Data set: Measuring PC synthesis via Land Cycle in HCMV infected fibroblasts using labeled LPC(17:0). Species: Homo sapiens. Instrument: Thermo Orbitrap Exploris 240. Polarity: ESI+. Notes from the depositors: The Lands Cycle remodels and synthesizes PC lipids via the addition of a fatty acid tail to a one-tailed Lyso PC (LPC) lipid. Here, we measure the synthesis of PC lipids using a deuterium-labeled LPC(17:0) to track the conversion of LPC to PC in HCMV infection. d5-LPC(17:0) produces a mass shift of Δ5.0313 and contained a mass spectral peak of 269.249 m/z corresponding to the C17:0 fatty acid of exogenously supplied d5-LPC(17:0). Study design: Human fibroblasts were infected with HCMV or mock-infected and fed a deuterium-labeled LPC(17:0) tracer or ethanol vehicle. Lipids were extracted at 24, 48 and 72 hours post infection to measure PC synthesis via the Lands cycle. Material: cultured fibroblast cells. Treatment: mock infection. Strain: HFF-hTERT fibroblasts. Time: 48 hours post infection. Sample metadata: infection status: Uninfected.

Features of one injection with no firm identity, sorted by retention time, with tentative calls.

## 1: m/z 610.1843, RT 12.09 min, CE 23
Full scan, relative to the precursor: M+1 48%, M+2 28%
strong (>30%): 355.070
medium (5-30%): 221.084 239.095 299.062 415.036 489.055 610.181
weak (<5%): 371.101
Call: Likely siloxane background ion. Estimated probability 0.95.

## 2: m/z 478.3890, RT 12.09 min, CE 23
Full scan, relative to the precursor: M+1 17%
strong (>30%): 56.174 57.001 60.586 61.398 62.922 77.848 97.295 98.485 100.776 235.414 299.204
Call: Tentative composition C29H52NO4+. Some main peaks are unassigned, so the spectrum may be mixed.

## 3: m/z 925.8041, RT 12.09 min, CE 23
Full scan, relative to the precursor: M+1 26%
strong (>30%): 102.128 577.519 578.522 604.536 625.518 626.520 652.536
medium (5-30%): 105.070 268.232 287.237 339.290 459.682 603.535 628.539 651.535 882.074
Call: Composition C59H106NO6+; not identified further. What was isolated is the M+1 isotope of that ion.

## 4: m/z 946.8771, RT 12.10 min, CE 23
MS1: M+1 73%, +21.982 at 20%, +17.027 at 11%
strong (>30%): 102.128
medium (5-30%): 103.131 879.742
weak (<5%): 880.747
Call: Tentative composition C60H116NO6+. This scan alone may not settle the call. Estimated probability 0.83.

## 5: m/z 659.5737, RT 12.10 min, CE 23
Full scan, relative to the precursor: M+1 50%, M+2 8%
strong (>30%): 659.573 [C44H76NaO2+ (precursor)]
medium (5-30%): 291.229 [C17H32NaO2+]
weak (<5%): 163.982 176.092 251.906 267.790 302.986 332.199 369.351 [C27H45+] 388.704 390.338 398.095 479.798 488.931 536.036
Call: Probably CE 17:1, C44H76O2, as [M+Na]+. This scan alone may not settle the call. Estimated probability 0.77.

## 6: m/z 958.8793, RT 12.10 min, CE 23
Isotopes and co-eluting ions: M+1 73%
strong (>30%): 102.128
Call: Composition C61H116NO6+; not identified further. This scan alone may not settle the call. Estimated probability 0.94.

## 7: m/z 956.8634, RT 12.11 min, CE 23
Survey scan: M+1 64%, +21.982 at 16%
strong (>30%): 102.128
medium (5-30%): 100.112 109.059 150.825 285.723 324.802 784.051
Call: Tentative composition C61H114NO6+. Estimated probability 0.74.

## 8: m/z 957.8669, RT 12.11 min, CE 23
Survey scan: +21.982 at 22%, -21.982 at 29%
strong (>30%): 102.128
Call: Composition C61H114NO6+; not identified further. Class: Glycerolipids. What was isolated is the M+1 isotope of that ion. Estimated probability 0.94.

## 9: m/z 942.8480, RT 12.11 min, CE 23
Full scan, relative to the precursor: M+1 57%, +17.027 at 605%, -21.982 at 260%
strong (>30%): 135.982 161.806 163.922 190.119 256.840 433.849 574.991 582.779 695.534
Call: Tentative composition C60H112NO6+. Some main peaks are unassigned, so the spectrum may be mixed.

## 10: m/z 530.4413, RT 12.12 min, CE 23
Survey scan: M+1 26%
strong (>30%): 163.097 [C7H15O4+] 266.174 [C15H24NO3+] 369.301 [C22H41O4+] 468.044
medium (5-30%): 62.924
Call: Tentative composition C30H60NO6+. Estimated probability 0.61.

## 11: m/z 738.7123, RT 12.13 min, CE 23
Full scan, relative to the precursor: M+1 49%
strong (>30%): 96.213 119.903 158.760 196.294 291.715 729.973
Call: Tentative composition C50H92NO2+. This scan alone may not settle the call. Some main peaks are unassigned, so the spectrum may be mixed.

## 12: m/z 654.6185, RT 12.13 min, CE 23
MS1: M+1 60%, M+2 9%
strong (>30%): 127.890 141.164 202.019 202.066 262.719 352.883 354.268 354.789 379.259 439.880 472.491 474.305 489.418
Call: Tentative composition C44H80NO2+. Another ion of the same compound would help confirm this. Some main peaks are unassigned, so the spectrum may be mixed.

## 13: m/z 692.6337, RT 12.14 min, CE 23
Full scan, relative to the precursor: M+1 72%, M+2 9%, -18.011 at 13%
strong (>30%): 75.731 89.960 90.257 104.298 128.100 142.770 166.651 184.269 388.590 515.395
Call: Tentative composition C47H82NO2+. This scan alone may not settle the call. Some main peaks are unassigned, so the spectrum may be mixed.

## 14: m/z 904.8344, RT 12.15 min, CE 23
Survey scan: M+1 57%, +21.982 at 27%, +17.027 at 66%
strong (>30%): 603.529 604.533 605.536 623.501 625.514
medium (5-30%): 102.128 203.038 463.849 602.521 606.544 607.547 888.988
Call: Tentative composition C57H110NO6+.

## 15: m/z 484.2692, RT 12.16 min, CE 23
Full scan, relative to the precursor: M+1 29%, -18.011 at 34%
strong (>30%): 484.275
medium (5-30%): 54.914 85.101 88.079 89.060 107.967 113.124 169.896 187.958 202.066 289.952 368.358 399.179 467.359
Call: Unknown.
